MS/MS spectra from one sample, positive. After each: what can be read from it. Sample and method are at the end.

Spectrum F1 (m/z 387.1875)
84.0818 100 C5H10N+
130.0497 42 C5H8NO3+
167.1176 41 C9H15N2O+
324.1542 41 C15H22N3O5+ (loss of CH5NO2)
213.1236 36 C10H17N2O3+
387.1890 35 precursor
130.0863 30 C6H12NO2+
84.0458 26 C4H6NO+
241.0804 22 C5H13N4O7+
136.0751 22 C8H10NO+
-> Tentative composition C16H27N4O7+. Estimated probability 0.61. Retention time: 0.3 min.

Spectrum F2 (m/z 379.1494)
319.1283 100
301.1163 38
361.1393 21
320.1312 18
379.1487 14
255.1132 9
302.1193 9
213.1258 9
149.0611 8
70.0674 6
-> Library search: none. Ranked ion formulas (unconfirmed): C19H21F2N2O4+ (88% of fragment height). The first would be C19H20F2N2O4 as [M+H]+. If C19H21F2N2O4+: fragments: 361.1393 C19H19F2N2O3+, 319.1283 C17H17F2N2O2+, 301.1163 C17H15F2N2O+. Precursor loses H2O to 361.1393, C2H4O2 to 319.1283. Retention time: 1.2 min.

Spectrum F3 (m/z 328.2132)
149.0598 100 C9H9O2+
105.0340 30 C7H5O+
233.0369 16
246.0448 16
279.9942 15
308.0234 13
261.0312 11
260.0241 10
85.0298 9 C4H5O2+
295.0204 9
-> C17H30NO5+; most likely C17H26O5 as [M+NH4]+. No structure assigned. Class: Benzene and substituted derivatives. Estimated probability 0.78. Retention time: 1.4 min.
Candidates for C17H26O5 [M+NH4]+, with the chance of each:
- 2-[2-(2-butoxyethoxy)ethoxy]ethyl benzoate, CCCCOCCOCCOCCOC(=O)c1ccccc1 (in silico), p=0.15
- CC(C)COCCOCCOCCOC(=O)c1ccccc1 (in silico), p=0.03
- something else, p=0.82

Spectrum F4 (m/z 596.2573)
462.2703 100
337.2538 50 C24H33O+
126.0227 48 C2H8NO3S+
463.2727 40
319.2452 26
161.1340 21 C12H17+
208.0641 21 C7H14NO4S+
338.2573 16
199.1478 13 C15H19+
185.1341 12 C14H17+
-> Tentatively 3-Sulfocholyltaurine, CC(CCC(=O)NCCS(=O)(=O)O)C1CCC2C3C(O)CC4CC(OS(=O)(=O)O)CCC4(C)C3CC(O)C12C or a related isomer (C26H45NO10S2, [M+H]+). Class: Steroids and steroid derivatives. Estimated probability 0.52. Retention time: 2.9 min.
Candidates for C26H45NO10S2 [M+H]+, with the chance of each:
- 3-Sulfocholyltaurine, CC(CCC(=O)NCCS(=O)(=O)O)C1CCC2C3C(O)CC4CC(OS(=O)(=O)O)CCC4(C)C3CC(O)C12C, p=0.34
- CC(CCC(=O)NCCS(=O)(=O)O)C1CCC2C3C(OS(=O)(=O)O)CC4CC(O)CCC4(C)C3CC(O)C12C, p=0.13
- CC(CCC(=O)NCCS(=O)(=O)O)C1CCC2C3C(OS(=O)(=O)O)C(O)C4CC(O)CCC4(C)C3CCC12C, p=0.06
- something else, p=0.47

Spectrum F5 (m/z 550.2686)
337.1052 100
338.1067 31
233.0798 18
351.2296 6
532.2585 5 C24H39N5NaO5S+ (loss of H2O)
333.2195 5
514.2458 5
122.0255 4
208.0632 4
105.0699 4
-> C24H41N5NaO6S+; most likely C24H41N5O6S as [M+Na]+. No structure assigned. Another ion of the same compound would help confirm this. Estimated probability 0.75. Retention time: 3.0 min.

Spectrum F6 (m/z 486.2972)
486.2977 100 precursor
440.2909 17 C26H38N3O3+ (loss of CH2O2)
441.2957 8
110.0725 8 C5H8N3+
156.0766 5 C6H10N3O2+
133.1005 3 C10H13+
145.1040 2
442.3053 2 C26H40N3O3+ (loss of CO2)
484.3086 2
144.0688 2
-> Tentative composition C27H40N3O5+. Estimated probability 0.76. Retention time: 3.7 min.

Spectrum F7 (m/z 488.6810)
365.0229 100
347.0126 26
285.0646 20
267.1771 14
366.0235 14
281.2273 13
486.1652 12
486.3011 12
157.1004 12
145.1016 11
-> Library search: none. Formula: undetermined. Fragments with one fitting formula: 145.1016 C11H13+. Retention time: 3.7 min.

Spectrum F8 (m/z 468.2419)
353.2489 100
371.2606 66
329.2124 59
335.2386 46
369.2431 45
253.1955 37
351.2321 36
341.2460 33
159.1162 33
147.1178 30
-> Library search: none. Ranked ion formulas (unconfirmed): C27H35ClN3O2+ (100% of fragment height). Fragments with one fitting formula: 147.1178 C11H15+. Retention time: 3.8 min.

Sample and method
Organism: Homo sapiens
MS platform: maXis
Preparation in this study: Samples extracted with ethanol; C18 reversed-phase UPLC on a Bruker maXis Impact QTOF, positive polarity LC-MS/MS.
Sample: material: feces; clinical group: healthy late preterm infant; method: C18 RP-UPLC maXis Impact positive mode
Accession: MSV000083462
